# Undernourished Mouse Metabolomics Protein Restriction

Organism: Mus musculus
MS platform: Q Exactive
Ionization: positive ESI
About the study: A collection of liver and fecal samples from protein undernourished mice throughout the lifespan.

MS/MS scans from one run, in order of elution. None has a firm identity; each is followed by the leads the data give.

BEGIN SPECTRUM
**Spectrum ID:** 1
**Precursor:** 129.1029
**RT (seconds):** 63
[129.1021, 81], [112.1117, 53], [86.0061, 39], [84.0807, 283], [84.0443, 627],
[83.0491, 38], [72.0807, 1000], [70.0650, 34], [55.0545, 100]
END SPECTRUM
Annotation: Losses from the precursor: CH3NO to 84.0807, C2H7N to 84.0443. Low-mass fragments fit 84.0807 C5H10N+, 84.0443 C4H6NO+, 72.0807 C4H10N+, 55.0545 C4H7+.

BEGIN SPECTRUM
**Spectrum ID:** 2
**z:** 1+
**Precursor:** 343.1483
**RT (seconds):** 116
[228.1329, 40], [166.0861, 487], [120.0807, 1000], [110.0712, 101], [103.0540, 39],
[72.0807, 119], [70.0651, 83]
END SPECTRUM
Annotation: Low-mass fragments fit 120.0807 C8H10N+, 110.0712 C5H8N3+, 72.0807 C4H10N+, 70.0651 C4H8N+.

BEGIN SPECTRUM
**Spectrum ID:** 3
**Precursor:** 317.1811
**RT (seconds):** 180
[300.1534, 119], [299.1703, 247] (C13H23N4O4+), [254.1494, 145] (C12H20N3O3+), [203.1389, 117] (C9H19N2O3+), [186.0870, 763] (C7H12N3O3+),
[173.1281, 212] (C8H17N2O2+), [169.0607, 262] (C7H9N2O3+), [158.0923, 448] (C6H12N3O2+), [143.1182, 118] (C7H15N2O+), [141.0658, 437] (C6H9N2O2+),
[132.1017, 443] (C6H14NO2+), [129.1023, 116] (C6H13N2O+), [129.0656, 160] (C5H9N2O2+), [124.0392, 341] (C6H6NO2+), [117.0738, 122],
[116.0705, 421] (C5H10NO2+), [113.0709, 201] (C5H9N2O+), [101.0708, 132] (C4H9N2O+), [99.0551, 166] (C4H7N2O+), [87.0552, 203] (C3H7N2O+),
[86.0963, 1000] (C5H12N+), [84.0806, 164] (C5H10N+), [84.0443, 406] (C4H6NO+), [83.0602, 176] (C4H7N2+), [75.0553, 194] (C2H7N2O+),
[74.0599, 128] (C3H8NO+), [72.0807, 191] (C4H10N+), [70.0651, 319] (C4H8N+)
END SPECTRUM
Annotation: [M+H]+ of C13H24N4O5; a weak lead is Asn-Ala-Ile, CCC(C)C(NC(=O)C(C)NC(=O)C(N)CC(N)=O)C(=O)O or something close to it. Likely class: Polypeptides.
Structure candidates for C13H24N4O5 [M+H]+, most likely first: Asn-Ala-Ile, CCC(C)C(NC(=O)C(C)NC(=O)C(N)CC(N)=O)C(=O)O: 40% | Asn-Ala-Leu, CC(C)CC(NC(=O)C(C)NC(=O)C(N)CC(N)=O)C(=O)O: 9% | other: 51%

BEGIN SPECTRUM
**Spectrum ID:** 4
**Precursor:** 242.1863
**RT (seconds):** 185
[242.1857, 427] (precursor), [225.1592, 377] (C12H21N2O2+), [197.1646, 100] (C11H21N2O+), [169.0974, 35], [152.1431, 40],
[141.1021, 127] (C7H13N2O+), [136.0616, 1000], [129.1021, 33], [113.1072, 104] (C6H13N2+), [113.0343, 39],
[112.0755, 47] (C6H10NO+), [107.0490, 646] (C7H7O+), [86.0962, 158] (C5H12N+), [85.0394, 62] (C3H5N2O+), [84.0806, 167] (C5H10N+),
[79.0541, 43] (C6H7+), [70.0650, 38]
END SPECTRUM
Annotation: Ion formula C12H24N3O2+; adduct and structure open. A better scan would help confirm this.
Structure candidates for C12H23N3O2 [M+H]+, most likely first: 3-(4-aminobutyl)-6-(2-methylpropyl)piperazine-2,5-dione, CC(C)CC1NC(=O)C(CCCCN)NC1=O: 33% | 3-(4-aminobutyl)-6-[(2S)-butan-2-yl]piperazine-2,5-dione, CCC(C)C1NC(=O)C(CCCCN)NC1=O (in silico): 8% | other: 59%

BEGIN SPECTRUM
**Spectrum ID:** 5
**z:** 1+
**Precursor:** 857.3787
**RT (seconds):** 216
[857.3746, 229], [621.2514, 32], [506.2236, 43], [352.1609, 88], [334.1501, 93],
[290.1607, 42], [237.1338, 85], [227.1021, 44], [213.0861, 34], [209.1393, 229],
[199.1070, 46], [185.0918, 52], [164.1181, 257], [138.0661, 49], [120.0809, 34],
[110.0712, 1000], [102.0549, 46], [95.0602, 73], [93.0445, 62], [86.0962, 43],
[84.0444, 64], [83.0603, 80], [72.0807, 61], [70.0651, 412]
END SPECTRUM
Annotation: Low-mass fragments fit 164.1181 C9H14N3+, 110.0712 C5H8N3+, 95.0602 C5H7N2+, 93.0445 C5H5N2+, 84.0444 C4H6NO+, 83.0603 C4H7N2+, 72.0807 C4H10N+, 70.0651 C4H8N+.

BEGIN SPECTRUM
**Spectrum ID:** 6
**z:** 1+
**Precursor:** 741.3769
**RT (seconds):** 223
[741.3732, 57] (precursor), [626.3132, 141] (C27H44N7O10+), [609.2863, 56] (C27H41N6O10+), [608.3011, 38], [512.2711, 55],
[511.2873, 51], [440.2497, 221], [325.1865, 160], [231.0972, 110] (C9H15N2O5+), [230.1135, 51] (C9H16N3O4+),
[213.0869, 53] (C9H13N2O4+), [211.1437, 109] (C11H19N2O2+), [203.1023, 126] (C8H15N2O4+), [196.0603, 91] (C9H10NO4+), [195.0757, 49] (C9H11N2O3+),
[183.1489, 218] (C10H19N2O+), [171.0760, 40] (C7H11N2O3+), [169.0965, 58] (C8H13N2O2+), [141.1023, 53] (C7H13N2O+), [140.0703, 69] (C7H10NO2+),
[116.0706, 70] (C5H10NO2+), [102.0548, 58] (C4H8NO2+), [86.0963, 173] (C5H12N+), [84.0806, 49] (C5H10N+), [84.0442, 53] (C4H6NO+),
[74.0600, 116] (C3H8NO+), [72.0807, 43] (C4H10N+), [70.0651, 1000] (C4H8N+)
END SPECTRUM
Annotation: Ion formula probably C32H53N8O12+.
Structure candidates for C32H52N8O12 [M+H]+, most likely first: CC(C)CC(NC(=O)C1CCCN1C(=O)C(C)NC(=O)C(CCC(=O)O)NC(=O)C(N)C(C)O)C(=O)NC(CC(N)=O)C(=O)N1CCCC1C(=O)O (in silico): 12% | other: 88%

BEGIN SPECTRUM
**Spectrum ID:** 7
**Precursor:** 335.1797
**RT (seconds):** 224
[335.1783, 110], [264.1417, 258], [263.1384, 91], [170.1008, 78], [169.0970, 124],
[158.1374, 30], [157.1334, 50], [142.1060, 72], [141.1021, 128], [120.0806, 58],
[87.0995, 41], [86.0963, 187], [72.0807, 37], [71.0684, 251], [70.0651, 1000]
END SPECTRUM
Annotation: [M+H]+ of C17H23N3O4; a weak lead is Ala-Pro-Phe, CC(N)C(=O)N1CCCC1C(=O)NC(Cc1ccccc1)C(=O)O or something close to it. The selected precursor is its M+1 isotope peak.

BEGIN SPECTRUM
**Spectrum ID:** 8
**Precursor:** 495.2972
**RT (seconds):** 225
[495.2957, 1000] (precursor), [478.2688, 65] (C28H36N3O4+), [466.2698, 87] (C27H36N3O4+), [452.2531, 46] (C26H34N3O4+), [421.2108, 68] (C25H29N2O4+),
[271.0951, 57] (C14H13N3O3+•), [253.0853, 87] (C16H13O3+), [225.0904, 204] (C15H13O2+), [213.0902, 83] (C14H13O2+), [159.0915, 54] (C10H11N2+),
[155.1177, 167] (C8H15N2O+), [136.0758, 45] (C8H10NO+), [129.1384, 57] (C7H17N2+), [129.1021, 97] (C6H13N2O+), [120.0807, 57] (C8H10N+),
[113.0708, 63] (C5H9N2O+), [112.1119, 273] (C7H14N+), [110.0963, 41] (C7H12N+), [110.0712, 37] (C5H8N3+), [100.0755, 219] (C5H10NO+),
[98.0963, 71] (C6H12N+), [86.0963, 166] (C5H12N+), [84.0807, 426] (C5H10N+), [84.0442, 45] (C4H6NO+), [72.0807, 156] (C4H10N+),
[70.0650, 249] (C4H8N+), [58.0653, 52] (C3H8N+), [56.0497, 64] (C3H6N+)
END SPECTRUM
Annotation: Likely formula C28H38N4O4 ([M+H]+, ion C28H39N4O4+).
Structure candidates for C28H38N4O4 [M+H]+, most likely first: O=C1CC2NCCCNCCCCN(CCCN1)C(=O)CCc1ccc(O)c(c1)Oc1ccc2cc1 (in silico): 17% | other: 83%

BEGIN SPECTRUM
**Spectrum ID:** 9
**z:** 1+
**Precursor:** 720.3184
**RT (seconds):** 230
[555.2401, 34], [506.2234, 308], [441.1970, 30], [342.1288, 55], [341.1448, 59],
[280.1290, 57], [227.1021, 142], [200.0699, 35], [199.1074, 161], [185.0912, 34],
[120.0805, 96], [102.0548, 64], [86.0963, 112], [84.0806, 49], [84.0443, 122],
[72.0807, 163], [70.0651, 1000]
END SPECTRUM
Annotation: Candidate ion formulas, none certain: C31H50N3O16+ (score 0.60, explains 100%). Assuming C31H50N3O16+: peaks explained: 506.2234 C22H36NO12+, 342.1288 C14H20N3O7+, 341.1448 C13H25O10+, 280.1290 C13H18N3O4+, 227.1021 C10H15N2O4+, 199.1074 C9H15N2O3+, 120.0805 C8H10N+, 102.0548 C4H8NO2+, 86.0963 C5H12N+, 84.0806 C5H10N+, 84.0443 C4H6NO+, 72.0807 C4H10N+, 70.0651 C4H8N+.

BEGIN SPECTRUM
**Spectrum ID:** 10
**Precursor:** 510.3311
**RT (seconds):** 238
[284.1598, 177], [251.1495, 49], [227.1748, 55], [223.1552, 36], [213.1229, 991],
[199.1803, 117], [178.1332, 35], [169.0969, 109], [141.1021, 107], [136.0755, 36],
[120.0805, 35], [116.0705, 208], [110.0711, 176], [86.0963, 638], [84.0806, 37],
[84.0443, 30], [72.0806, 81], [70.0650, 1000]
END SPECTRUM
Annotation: Low-mass fragments fit 169.0969 C8H13N2O2+, 141.1021 C7H13N2O+, 116.0705 C5H10NO2+, 110.0711 C5H8N3+, 86.0963 C5H12N+, 72.0806 C4H10N+, 70.0650 C4H8N+.

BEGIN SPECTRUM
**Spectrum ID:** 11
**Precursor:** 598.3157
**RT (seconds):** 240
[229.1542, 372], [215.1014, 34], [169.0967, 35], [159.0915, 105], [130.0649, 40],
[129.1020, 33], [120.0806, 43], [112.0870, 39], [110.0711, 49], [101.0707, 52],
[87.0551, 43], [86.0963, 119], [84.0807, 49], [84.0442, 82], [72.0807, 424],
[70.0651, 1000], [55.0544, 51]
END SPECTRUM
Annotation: Candidate ion formulas, none certain: C29H48N3O8S+ (score 0.09, explains 97%). Low-mass fragments fit 159.0915 C10H11N2+, 101.0707 C4H9N2O+, 86.0963 C5H12N+, 84.0442 C4H6NO+, 72.0807 C4H10N+, 70.0651 C4H8N+, 55.0544 C4H7+.

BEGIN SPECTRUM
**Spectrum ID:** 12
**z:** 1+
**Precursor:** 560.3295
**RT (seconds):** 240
[429.2394, 33], [348.1752, 61] (C14H26N3O7+), [342.2010, 66] (C16H28N3O5+), [330.1647, 69] (C14H24N3O6+), [300.1544, 37],
[244.1076, 37], [219.1330, 41] (C9H19N2O4+), [217.0814, 34], [216.1131, 35], [213.1595, 144] (C11H21N2O2+),
[201.1233, 65] (C9H17N2O3+), [187.0867, 33], [185.1646, 162] (C10H21N2O+), [173.1282, 44] (C8H17N2O2+), [159.0914, 287] (C10H11N2+),
[143.1176, 38], [132.1017, 144] (C6H14NO2+), [132.0805, 79] (C9H10N+), [129.1022, 34], [126.0549, 39],
[102.0548, 111] (C4H8NO2+), [86.0962, 1000] (C5H12N+), [84.0806, 57] (C5H10N+), [84.0442, 124] (C4H6NO+), [72.0807, 308] (C4H10N+),
[70.0651, 124] (C4H8N+), [69.0698, 47] (C5H9+), [60.0444, 42] (C2H6NO+)
END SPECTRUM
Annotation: Likely formula C25H45N5O9 ([M+H]+, ion C25H46N5O9+). Likely class: Carboxylic acids and derivatives.

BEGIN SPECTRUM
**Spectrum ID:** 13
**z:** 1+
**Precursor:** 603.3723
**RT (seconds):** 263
[603.3751, 100] (precursor), [472.2773, 192], [454.2620, 123], [444.2838, 106] (C25H38N3O4+), [373.2074, 341] (C16H29N4O6+),
[345.2126, 308] (C15H29N4O5+), [260.1233, 215] (C10H18N3O5+), [242.1131, 396] (C10H16N3O4+), [231.1701, 115] (C11H23N2O3+), [203.1023, 102] (C8H15N2O4+),
[198.0871, 84] (C8H12N3O3+), [185.0918, 665] (C8H13N2O3+), [175.1072, 110] (C7H15N2O3+), [171.1124, 77] (C8H15N2O2+), [159.0763, 110] (C6H11N2O3+),
[157.0967, 96] (C7H13N2O2+), [143.1177, 284] (C7H15N2O+), [141.0656, 238] (C6H9N2O2+), [130.0861, 277] (C6H12NO2+), [129.1022, 79] (C6H13N2O+),
[120.0805, 102] (C8H10N+), [86.0962, 1000] (C5H12N+), [84.0807, 87] (C5H10N+), [84.0443, 88] (C4H6NO+), [74.0599, 474] (C3H8NO+),
[72.0807, 849] (C4H10N+), [70.0650, 364] (C4H8N+), [56.0497, 75] (C3H6N+)
END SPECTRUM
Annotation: Ion formula probably C27H51N6O9+.

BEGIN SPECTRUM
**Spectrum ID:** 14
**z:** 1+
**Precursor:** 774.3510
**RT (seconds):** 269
[643.2503, 31], [572.2184, 267] (C23H34N5O12+), [501.1812, 312], [473.1865, 141], [388.0971, 230],
[273.0709, 115] (C10H13N2O7+), [231.0607, 189] (C8H11N2O6+), [203.0659, 107] (C7H11N2O5+), [201.1227, 50] (C9H17N2O3+), [185.0553, 75] (C7H9N2O4+),
[158.0446, 324] (C6H8NO4+), [150.0182, 47] (C7H4NO3+), [132.1016, 39], [130.0497, 250] (C5H8NO3+), [129.1021, 39],
[120.0807, 68] (C8H10N+), [115.0864, 39], [88.0392, 820] (C3H6NO2+), [86.0963, 1000] (C5H12N+), [84.0807, 61] (C5H10N+),
[84.0442, 34], [72.0806, 56] (C4H10N+), [70.0651, 127] (C4H8N+), [70.0287, 62] (C3H4NO+), [69.0699, 76] (C5H9+)
END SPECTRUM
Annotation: Likely formula C32H51N7O15 ([M+H]+, ion C32H52N7O15+).

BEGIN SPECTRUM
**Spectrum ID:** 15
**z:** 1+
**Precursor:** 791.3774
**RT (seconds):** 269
[643.2548, 120] (C26H39N6O13+), [572.2185, 408] (C23H34N5O12+), [501.1813, 350], [473.1856, 138], [388.0975, 227],
[324.0818, 47] (C13H14N3O7+), [273.0713, 140] (C10H13N2O7+), [231.0609, 177] (C8H11N2O6+), [203.0662, 106] (C7H11N2O5+), [201.1229, 54] (C9H17N2O3+),
[185.0555, 55] (C7H9N2O4+), [158.0446, 332] (C6H8NO4+), [150.0183, 36], [136.0757, 31], [130.0496, 223] (C5H8NO3+),
[129.1017, 32], [120.0808, 72] (C8H10N+), [115.0865, 52] (C5H11N2O+), [110.0710, 47] (C5H8N3+), [88.0392, 747] (C3H6NO2+),
[86.0963, 1000] (C5H12N+), [84.0806, 101] (C5H10N+), [84.0443, 56] (C4H6NO+), [72.0807, 82] (C4H10N+), [70.0651, 224] (C4H8N+),
[70.0287, 68] (C3H4NO+), [69.0698, 70] (C5H9+)
END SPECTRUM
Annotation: Ion formula probably C32H55N8O15+.
